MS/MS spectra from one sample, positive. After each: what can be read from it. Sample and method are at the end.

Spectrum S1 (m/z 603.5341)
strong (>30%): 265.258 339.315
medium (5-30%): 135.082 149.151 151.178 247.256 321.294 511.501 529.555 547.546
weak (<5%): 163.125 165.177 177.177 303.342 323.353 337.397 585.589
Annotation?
Ion formula probably C39H71O4+. Much of the strong signal is not assigned to this ion. It comes off at 1403 s.

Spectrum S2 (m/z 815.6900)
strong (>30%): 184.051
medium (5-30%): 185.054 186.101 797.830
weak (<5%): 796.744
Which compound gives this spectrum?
Ion formula probably C47H94N2O6P+. What was isolated is the M+2 isotope of that ion. It comes off at 1407 s.

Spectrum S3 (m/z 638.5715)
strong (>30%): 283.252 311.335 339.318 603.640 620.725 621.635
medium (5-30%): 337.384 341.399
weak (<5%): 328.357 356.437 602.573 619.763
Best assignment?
Ion formula probably C39H76NO5+. This scan alone may not settle the call. Much of the strong signal is not assigned to this ion. It comes off at 1410 s.

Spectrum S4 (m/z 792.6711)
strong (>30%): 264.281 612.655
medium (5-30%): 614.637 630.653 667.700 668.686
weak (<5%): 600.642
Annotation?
Probably HexCer 42:2;O2, C48H91NO8, as [M+H-H2O]+. This scan alone may not settle the call. Estimated probability 0.72. It comes off at 1410 s.
Fragment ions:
- m/z 630.653 C43H84NO+ (C5H6O6 lost)

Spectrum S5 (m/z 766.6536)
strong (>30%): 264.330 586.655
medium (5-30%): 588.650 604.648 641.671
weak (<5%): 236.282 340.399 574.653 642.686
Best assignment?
Composition C46H88NO7+; not identified further. This scan alone may not settle the call. It comes off at 1412 s.

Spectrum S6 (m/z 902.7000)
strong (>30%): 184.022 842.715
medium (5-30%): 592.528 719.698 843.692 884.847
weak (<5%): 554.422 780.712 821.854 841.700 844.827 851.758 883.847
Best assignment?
Ion formula probably C54H97NO7P+. This scan alone may not settle the call. It comes off at 1416 s.

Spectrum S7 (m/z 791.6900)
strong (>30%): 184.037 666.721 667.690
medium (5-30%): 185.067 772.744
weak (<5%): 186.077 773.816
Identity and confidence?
A weak lead: SM 40:0;O2, C45H93N2O6P, [M+H]+. What was isolated is the M+2 isotope of that ion. Estimated probability 0.57. It comes off at 1417 s.

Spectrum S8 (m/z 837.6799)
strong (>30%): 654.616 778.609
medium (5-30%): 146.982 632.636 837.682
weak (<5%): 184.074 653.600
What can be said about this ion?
Probably SM 42:1;O2, C47H95N2O6P, as [M+Na]+. Estimated probability 0.87. It comes off at 1417 s.
Fragment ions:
- m/z 837.682 precursor
- m/z 778.609 C44H86NNaO6P+ (C3H9N lost)
- m/z 632.636 C42H82NO2+
- m/z 146.982 C2H5NaO4P+

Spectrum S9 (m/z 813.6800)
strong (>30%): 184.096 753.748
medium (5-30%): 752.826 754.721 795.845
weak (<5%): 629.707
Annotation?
Ion formula probably C47H94N2O6P+. This scan alone may not settle the call. Much of the strong signal is not assigned to this ion. It comes off at 1419 s.

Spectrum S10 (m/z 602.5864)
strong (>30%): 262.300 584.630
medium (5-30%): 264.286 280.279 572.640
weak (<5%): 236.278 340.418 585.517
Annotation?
Composition C40H76NO2+; not identified further. This scan alone may not settle the call. Much of the strong signal is not assigned to this ion. It comes off at 1422 s.

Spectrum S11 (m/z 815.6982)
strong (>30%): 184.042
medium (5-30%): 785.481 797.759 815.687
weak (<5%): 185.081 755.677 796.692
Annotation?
Ion formula probably C47H96N2O6P+. This scan alone may not settle the call. It comes off at 1426 s.

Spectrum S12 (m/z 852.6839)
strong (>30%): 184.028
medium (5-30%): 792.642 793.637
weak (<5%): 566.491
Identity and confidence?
Probably PC O-42:4, C50H94NO7P, as [M+H]+. This scan alone may not settle the call. Estimated probability 0.74. It comes off at 1436 s.
Fragment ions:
- m/z 793.637 C47H88NO6P+•
- m/z 792.642 C48H89O6P+•
- m/z 184.028 C8H9O3P+•

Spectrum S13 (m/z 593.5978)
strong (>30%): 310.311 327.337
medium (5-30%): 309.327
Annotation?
[M+H]+ of C38H76N2O2; probably CCCCCCCCCCCCCCCCCC(=O)NCCNC(=O)CCCCCCCCCCCCCCCCC or a near isomer. Estimated probability 0.75. It comes off at 1436 s.
Fragment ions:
- m/z 327.337 C20H43N2O+
- m/z 310.311 C20H40NO+
- m/z 309.327 C20H41N2+
Possible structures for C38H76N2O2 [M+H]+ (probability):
- CCCCCCCCCCCCCCCCCC(=O)NCCNC(=O)CCCCCCCCCCCCCCCCC: 0.75
- other: 0.25

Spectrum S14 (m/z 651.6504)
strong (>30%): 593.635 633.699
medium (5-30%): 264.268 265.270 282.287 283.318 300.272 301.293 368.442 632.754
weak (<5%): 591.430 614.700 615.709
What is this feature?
Reads as inorganic or metal-containing ion. This scan alone may not settle the call. Estimated probability 0.78. It comes off at 1436 s.

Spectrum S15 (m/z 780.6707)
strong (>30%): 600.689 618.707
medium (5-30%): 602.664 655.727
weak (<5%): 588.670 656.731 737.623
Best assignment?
Composition C47H90NO7+; not identified further. This scan alone may not settle the call. Much of the strong signal is not assigned to this ion. It comes off at 1439 s.

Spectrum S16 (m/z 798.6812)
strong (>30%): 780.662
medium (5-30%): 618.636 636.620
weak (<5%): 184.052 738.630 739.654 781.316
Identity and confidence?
Ion formula probably C47H92NO8+. It comes off at 1439 s.

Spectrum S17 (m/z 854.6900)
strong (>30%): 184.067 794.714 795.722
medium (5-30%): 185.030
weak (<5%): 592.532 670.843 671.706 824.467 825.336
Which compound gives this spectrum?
Ion formula probably C50H95NO7P+. What was isolated is the M+2 isotope of that ion. It comes off at 1439 s.

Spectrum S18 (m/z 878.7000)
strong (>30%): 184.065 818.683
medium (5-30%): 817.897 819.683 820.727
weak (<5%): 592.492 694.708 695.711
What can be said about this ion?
A weak lead: PC O-44:5, C52H96NO7P, [M+H]+. This scan alone may not settle the call. Estimated probability 0.68. It comes off at 1441 s.
Fragment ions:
- m/z 819.683 C50H94NO5P+•

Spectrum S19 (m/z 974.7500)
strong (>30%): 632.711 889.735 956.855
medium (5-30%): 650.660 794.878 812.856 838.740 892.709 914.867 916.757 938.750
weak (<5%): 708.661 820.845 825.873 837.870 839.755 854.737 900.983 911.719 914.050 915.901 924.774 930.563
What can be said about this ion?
Ion formula probably C54H104NO13+. This scan alone may not settle the call. It comes off at 1444 s.

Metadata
Sample origin: Homo sapiens
Acquired on: LTQ Velos ETD
Study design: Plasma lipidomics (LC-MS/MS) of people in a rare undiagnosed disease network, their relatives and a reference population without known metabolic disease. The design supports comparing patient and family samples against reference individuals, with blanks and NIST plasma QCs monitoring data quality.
Material: blood plasma
Clinical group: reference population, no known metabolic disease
Method: LC-MS/MS lipidomics positive mode
Data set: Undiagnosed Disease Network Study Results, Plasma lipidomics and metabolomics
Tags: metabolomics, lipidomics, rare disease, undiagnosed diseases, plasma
